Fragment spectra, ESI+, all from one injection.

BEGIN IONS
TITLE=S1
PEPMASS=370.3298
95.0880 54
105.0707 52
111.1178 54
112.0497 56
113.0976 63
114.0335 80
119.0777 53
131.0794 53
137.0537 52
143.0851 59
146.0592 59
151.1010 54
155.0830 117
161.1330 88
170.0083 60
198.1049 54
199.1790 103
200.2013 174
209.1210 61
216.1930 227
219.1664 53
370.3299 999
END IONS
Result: Ion formula probably C22H44NO3+. A better scan would help confirm this. It comes off at 2.3 min.

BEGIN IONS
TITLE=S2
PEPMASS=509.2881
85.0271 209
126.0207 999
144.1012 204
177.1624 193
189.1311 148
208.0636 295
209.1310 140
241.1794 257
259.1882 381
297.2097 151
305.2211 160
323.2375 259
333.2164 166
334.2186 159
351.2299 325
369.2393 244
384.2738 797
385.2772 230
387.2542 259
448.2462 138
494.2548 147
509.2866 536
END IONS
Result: Likely formula C23H44N2O8S ([M+H]+, ion C23H45N2O8S+). It comes off at 2.2 min.
Ranked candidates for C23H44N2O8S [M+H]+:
  22% C[N+](C)(C)CC(CC(=O)[O-])OC(=O)CCCCCCCCCCCCC(=O)NCCS(=O)(=O)O (in silico)
  78% none of these
Peak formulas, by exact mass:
  509.2866 C23H45N2O8S+ precursor
  387.2542 C21H39O4S+
  384.2738 C21H38NO5+
  351.2299 C16H35N2O4S+
  334.2186 C20H32NOS+
  323.2375 C20H35OS+
  259.1882 C14H27O4+
  241.1794 C14H25O3+
  208.0636 C7H14NO4S+
  189.1311 C10H21OS+
  177.1624 C13H21+
  144.1012 C7H14NO2+
  85.0271 C4H5O2+

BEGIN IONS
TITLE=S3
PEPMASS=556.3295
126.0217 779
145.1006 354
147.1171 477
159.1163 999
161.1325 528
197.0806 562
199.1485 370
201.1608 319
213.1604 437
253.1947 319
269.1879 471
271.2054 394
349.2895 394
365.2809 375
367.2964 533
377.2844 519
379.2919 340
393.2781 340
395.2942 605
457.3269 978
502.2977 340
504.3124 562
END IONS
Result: Ion formula probably C29H50NO7S+. Likely class: Steroids and steroid derivatives. It comes off at 2.4 min.
Peak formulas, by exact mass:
  502.2977 C29H44NO4S+
  457.3269 C29H45O4+
  367.2964 C26H39O+
  365.2809 C26H37O+
  271.2054 C19H27O+
  269.1879 C19H25O+
  253.1947 C19H25+
  199.1485 C15H19+
  197.0806 C10H13O4+
  161.1325 C12H17+
  159.1163 C12H15+
  147.1171 C11H15+
  145.1006 C11H13+
  126.0217 C2H8NO3S+

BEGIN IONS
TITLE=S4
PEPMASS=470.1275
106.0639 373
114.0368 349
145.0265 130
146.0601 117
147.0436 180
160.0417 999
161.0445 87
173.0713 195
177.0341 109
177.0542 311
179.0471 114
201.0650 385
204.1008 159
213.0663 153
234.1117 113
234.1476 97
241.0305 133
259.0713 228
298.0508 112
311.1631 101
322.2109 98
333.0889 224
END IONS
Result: Reads as calcium adduct ion (CaC15H27N4O9Na+). It comes off at 2.0 min.

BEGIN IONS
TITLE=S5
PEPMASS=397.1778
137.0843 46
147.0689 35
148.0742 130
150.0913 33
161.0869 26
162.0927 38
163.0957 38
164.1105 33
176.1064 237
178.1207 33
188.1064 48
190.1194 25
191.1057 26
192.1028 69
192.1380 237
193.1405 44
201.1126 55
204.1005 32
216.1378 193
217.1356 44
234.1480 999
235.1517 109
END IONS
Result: Ion formula probably C19H29N2O5S+. It comes off at 2.1 min.
Peak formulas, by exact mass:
  234.1480 C14H20NO2+
  217.1356 C10H21N2OS+
  216.1378 C14H18NO+
  201.1126 C10H17O4+
  192.1380 C12H18NO+
  188.1064 C12H14NO+
  176.1064 C11H14NO+
  148.0742 C9H10NO+

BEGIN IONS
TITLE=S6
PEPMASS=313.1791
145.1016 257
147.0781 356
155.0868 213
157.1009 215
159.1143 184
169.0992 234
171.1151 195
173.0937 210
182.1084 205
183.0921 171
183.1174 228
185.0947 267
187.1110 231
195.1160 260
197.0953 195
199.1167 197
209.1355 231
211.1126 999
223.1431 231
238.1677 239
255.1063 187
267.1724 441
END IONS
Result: Ion formula probably C20H25O3+. Some main peaks are unassigned, so the spectrum may be mixed. It comes off at 2.3 min.

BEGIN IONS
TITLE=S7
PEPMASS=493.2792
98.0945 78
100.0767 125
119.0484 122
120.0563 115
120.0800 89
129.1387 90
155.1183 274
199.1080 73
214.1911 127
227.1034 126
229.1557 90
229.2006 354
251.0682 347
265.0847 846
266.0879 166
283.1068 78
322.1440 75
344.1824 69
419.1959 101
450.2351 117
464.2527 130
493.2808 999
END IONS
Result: Tentatively O=C1CC2NCCCNCCCCN(CCCN1)C(=O)C1c3c(cccc32)OC1c1ccc(O)cc1 or a related isomer (C28H36N4O4, [M+H]+). It comes off at 2.0 min.
Ranked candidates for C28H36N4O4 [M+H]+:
  27% O=C1C2c3cc(ccc3OC2c2ccc(O)cc2)C2CC(O)=NCCCN1CCCCNCCCN2
  15% O=C1CC2NCCCNCCCCN(CCCN1)C(=O)C=Cc1ccc(O)c(c1)Oc1ccc2cc1
  14% O=C1CC2NCCCNCCCCN(CCCN1)C(=O)C1c3c(cccc32)OC1c1ccc(O)cc1
  44% none of these
Peak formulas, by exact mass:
  493.2808 C28H37N4O4+ precursor
  464.2527 C27H34N3O4+
  450.2351 C26H32N3O4+
  419.1959 C25H27N2O4+
  322.1440 C20H20NO3+
  283.1068 C16H15N2O3+
  265.0847 C17H13O3+
  229.2006 C11H25N4O+
  229.1557 C14H19N3+•
  227.1034 C13H13N3O+•
  214.1911 C11H24N3O+
  199.1080 C9H15N2O3+
  155.1183 C8H15N2O+
  129.1387 C7H17N2+
  120.0800 C8H10N+
  120.0563 C8H8O+•
  119.0484 C8H7O+

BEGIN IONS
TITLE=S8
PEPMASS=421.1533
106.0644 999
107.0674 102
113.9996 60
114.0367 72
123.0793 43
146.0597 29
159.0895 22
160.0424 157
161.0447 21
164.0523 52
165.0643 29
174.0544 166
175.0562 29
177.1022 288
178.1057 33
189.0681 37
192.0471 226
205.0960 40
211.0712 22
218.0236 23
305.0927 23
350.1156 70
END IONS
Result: Tentatively CC(N)C(=O)NC(C(=O)NC1C(=O)N2C1SC(C)(C)C2C(=O)O)c1ccccc1 or a related isomer (C19H24N4O5S, [M+H]+). Likely class: Peptidomimetics. It comes off at 2.0 min.
Ranked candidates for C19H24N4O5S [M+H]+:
  62% CC(N)C(=O)NC(C(=O)NC1C(=O)N2C1SC(C)(C)C2C(=O)O)c1ccccc1
  38% none of these
Peak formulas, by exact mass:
  350.1156 C16H20N3O4S+
  192.0471 C10H10NOS+
  177.1022 C10H13N2O+
  174.0544 C10H8NO2+
  164.0523 C9H10NS+
  160.0424 C6H10NO2S+
  123.0793 C8H11O+
  114.0367 C5H8NS+
  113.9996 C4H4NOS+
  106.0644 C7H8N+

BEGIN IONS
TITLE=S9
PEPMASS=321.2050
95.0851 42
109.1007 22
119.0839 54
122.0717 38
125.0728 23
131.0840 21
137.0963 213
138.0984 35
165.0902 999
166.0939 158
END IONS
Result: Tentatively 5'-Carboxy-alpha-chromanol, Cc1c(C)c2c(c(C)c1O)CCC(C)(CCCC(C)C(=O)O)O2 (C19H28O4, [M+H]+). It comes off at 2.4 min.
Ranked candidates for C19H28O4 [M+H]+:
  60% 5'-Carboxy-alpha-chromanol, Cc1c(C)c2c(c(C)c1O)CCC(C)(CCCC(C)C(=O)O)O2
  5% Cc1c(C)c2c(c(C)c1O)CCC(C)(CCC(=O)OC(C)C)O2
  35% none of these
Peak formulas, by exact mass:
  165.0902 C10H13O2+
  137.0963 C9H13O+
  95.0851 C7H11+

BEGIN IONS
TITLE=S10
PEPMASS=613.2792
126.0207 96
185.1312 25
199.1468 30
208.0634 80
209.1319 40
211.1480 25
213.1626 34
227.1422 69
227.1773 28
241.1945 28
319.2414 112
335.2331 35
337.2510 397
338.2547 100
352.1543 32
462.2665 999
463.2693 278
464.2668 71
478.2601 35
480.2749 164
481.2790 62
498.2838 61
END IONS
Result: Tentatively 3-Sulfocholyltaurine, CC(CCC(=O)NCCS(=O)(=O)O)C1CCC2C3C(O)CC4CC(OS(=O)(=O)O)CCC4(C)C3CC(O)C12C or a related isomer (C26H45NO10S2, [M+NH4]+). Likely class: Steroids and steroid derivatives. It comes off at 2.1 min.
Ranked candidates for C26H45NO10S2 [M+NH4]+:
  28% 3-Sulfocholyltaurine, CC(CCC(=O)NCCS(=O)(=O)O)C1CCC2C3C(O)CC4CC(OS(=O)(=O)O)CCC4(C)C3CC(O)C12C
  14% CC(CCC(=O)NCCS(=O)(=O)O)C1CCC2C3C(OS(=O)(=O)O)CC4CC(O)CCC4(C)C3CC(O)C12C
  3% CC(CCC(=O)NCCS(=O)(=O)O)C1CCC2C3C(O)CC4CC(O)CCC4(C)C3CC(OS(=O)(=O)O)C12C (in silico)
  55% none of these
Peak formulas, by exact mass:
  464.2668 C22H42NO7S+
  227.1422 C16H19O+
  208.0634 C7H14NO4S+

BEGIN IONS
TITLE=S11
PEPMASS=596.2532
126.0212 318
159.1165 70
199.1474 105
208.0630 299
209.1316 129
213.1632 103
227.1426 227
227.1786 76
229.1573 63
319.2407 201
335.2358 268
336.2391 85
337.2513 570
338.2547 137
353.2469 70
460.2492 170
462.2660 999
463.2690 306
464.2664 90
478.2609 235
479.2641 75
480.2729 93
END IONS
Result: Tentatively 3-Sulfocholyltaurine, CC(CCC(=O)NCCS(=O)(=O)O)C1CCC2C3C(O)CC4CC(OS(=O)(=O)O)CCC4(C)C3CC(O)C12C or a related isomer (C26H45NO10S2, [M+H]+). Likely class: Steroids and steroid derivatives. It comes off at 2.1 min.
Ranked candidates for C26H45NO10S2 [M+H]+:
  40% 3-Sulfocholyltaurine, CC(CCC(=O)NCCS(=O)(=O)O)C1CCC2C3C(O)CC4CC(OS(=O)(=O)O)CCC4(C)C3CC(O)C12C
  13% CC(CCC(=O)NCCS(=O)(=O)O)C1CCC2C3C(OS(=O)(=O)O)CC4CC(O)CCC4(C)C3CC(O)C12C
  6% CC(CCC(=O)NCCS(=O)(=O)O)C1CCC2C3C(OS(=O)(=O)O)C(O)C4CC(O)CCC4(C)C3CCC12C
  41% none of these
Peak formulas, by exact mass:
  464.2664 C22H42NO7S+
  460.2492 C23H40O7S+•
  353.2469 C24H33O2+
  337.2513 C24H33O+
  335.2358 C24H31O+
  319.2407 C24H31+
  229.1573 C16H21O+
  227.1786 C17H23+
  227.1426 C16H19O+
  213.1632 C16H21+
  209.1316 C16H17+
  208.0630 C7H14NO4S+
  199.1474 C15H19+
  159.1165 C12H15+
  126.0212 C2H8NO3S+

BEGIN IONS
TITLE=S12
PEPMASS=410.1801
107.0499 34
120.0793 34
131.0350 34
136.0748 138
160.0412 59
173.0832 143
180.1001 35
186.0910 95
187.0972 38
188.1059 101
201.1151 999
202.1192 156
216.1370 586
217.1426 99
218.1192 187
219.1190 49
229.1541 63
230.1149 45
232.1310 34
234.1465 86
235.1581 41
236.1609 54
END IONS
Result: Ion formula probably C20H28NO8+. A better scan would help confirm this. It comes off at 2.0 min.
Peak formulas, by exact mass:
  234.1465 C14H20NO2+
  216.1370 C14H18NO+
  201.1151 C13H15NO+•
  188.1059 C12H14NO+
  186.0910 C12H12NO+
  173.0832 C11H11NO+•
  136.0748 C8H10NO+

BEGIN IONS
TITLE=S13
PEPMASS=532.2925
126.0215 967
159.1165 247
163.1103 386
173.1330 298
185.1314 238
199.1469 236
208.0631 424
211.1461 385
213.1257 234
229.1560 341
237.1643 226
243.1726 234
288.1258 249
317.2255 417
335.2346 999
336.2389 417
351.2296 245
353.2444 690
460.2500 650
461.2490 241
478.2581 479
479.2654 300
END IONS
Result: Likely formula C26H45NO8S ([M+H]+, ion C26H46NO8S+). Likely class: Steroids and steroid derivatives. It comes off at 2.1 min.
Ranked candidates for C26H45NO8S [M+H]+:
  6% CC(CCC(=O)NCCS(=O)(=O)O)C1CCC2C3C(O)CC4C(O)C(O)CCC4(C)C3CC(O)C12C
  5% CC(CCC(=O)NCCS(=O)(=O)O)C1CCC2C3C(O)C(O)C4CC(O)CCC4(C)C3C(O)CC12C (in silico)
  4% CC(CCC(=O)NCCS(=O)(=O)O)C1CCC2C3C(O)C(O)C4CC(O)C(O)CC4(C)C3CCC12C (in silico)
  4% CC(CCC(=O)NCCS(=O)(=O)O)C1CCC2(O)C3C(O)CC4CC(O)CC(O)C4(C)C3CCC12C
  81% none of these
Peak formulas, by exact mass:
  479.2654 C23H43O8S+
  460.2500 C26H38NO4S+
  353.2444 C24H33O2+
  351.2296 C24H31O2+
  335.2346 C24H31O+
  317.2255 C24H29+
  288.1258 C13H22NO4S+
  243.1726 C17H23O+
  237.1643 C18H21+
  213.1257 C15H17O+
  211.1461 C16H19+
  208.0631 C7H14NO4S+
  199.1469 C15H19+
  185.1314 C14H17+
  163.1103 C11H15O+
  159.1165 C12H15+
  126.0215 C2H8NO3S+

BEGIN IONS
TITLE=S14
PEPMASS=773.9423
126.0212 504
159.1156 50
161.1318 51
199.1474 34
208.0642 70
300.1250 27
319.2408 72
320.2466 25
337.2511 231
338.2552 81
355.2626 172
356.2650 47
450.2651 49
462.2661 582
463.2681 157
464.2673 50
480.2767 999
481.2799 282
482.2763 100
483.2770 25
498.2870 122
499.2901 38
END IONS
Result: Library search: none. No formula scored well. Small ions: 161.1318 C12H17+, 159.1156 C12H15+. It comes off at 2.2 min.

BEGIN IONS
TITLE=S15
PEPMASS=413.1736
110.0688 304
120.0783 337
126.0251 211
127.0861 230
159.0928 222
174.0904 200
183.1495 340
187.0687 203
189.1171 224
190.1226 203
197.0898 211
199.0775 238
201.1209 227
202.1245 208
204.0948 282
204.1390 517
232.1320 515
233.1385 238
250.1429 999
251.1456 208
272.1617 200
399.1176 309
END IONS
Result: Ion formula probably C19H29N2O6S+. It comes off at 2.0 min.
Peak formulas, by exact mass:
  250.1429 C14H20NO3+
  233.1385 C11H21O5+
  232.1320 C14H18NO2+
  204.0948 C13H16S+•
  202.1245 C10H20NOS+
  199.0775 C10H15O2S+
  190.1226 C12H16NO+
  183.1495 C10H19N2O+
  174.0904 C11H12NO+
  127.0861 C6H11N2O+
  126.0251 C5H6N2S+•

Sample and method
Sample origin: Mus musculus
Mass spectrometer: impact
Material: feces
Genotype: ApoE knockout
Study: ApoE-Knockout Mice Hypoxia Antibiotics
Tags: Fecal, Mouse, Hypoxia
Repository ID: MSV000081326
